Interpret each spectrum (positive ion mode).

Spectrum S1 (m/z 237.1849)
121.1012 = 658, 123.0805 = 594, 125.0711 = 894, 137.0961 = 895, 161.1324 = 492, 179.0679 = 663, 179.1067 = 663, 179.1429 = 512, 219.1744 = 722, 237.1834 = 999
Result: Losses from the precursor: H2O to 219.1744. Low-mass fragments fit 161.1324 C12H17+, 121.1012 C9H13+. No formula scored well. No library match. Observed at 273 s.

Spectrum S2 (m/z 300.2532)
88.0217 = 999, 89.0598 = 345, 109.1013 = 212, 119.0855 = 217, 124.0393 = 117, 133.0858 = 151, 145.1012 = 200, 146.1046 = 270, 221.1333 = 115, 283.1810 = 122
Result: Best ion formula, uncertain: C17H34NO3+. Another ion of the same compound would help confirm this. Observed at 273 s.

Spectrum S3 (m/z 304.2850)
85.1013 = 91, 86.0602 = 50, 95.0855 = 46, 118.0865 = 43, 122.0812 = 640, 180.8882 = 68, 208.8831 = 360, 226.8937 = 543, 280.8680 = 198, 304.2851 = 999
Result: The ion is C17H38NO3+. This scan alone may not settle the call. Observed at 273 s.

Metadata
Species: Marinobacter
MS platform: Q Exactive
Preparation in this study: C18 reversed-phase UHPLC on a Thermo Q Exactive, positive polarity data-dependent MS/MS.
Study design: Small molecules were examined in the inhibitory zone of Marinobacter cultures. Cultures appear to be grown with and without 3 mM iron, with A and B series replicates, and compared by LC-MS/MS.
Sample metadata: treatment: iron 3 mM
Title: Bacterial inhibitory zone exp 20190118
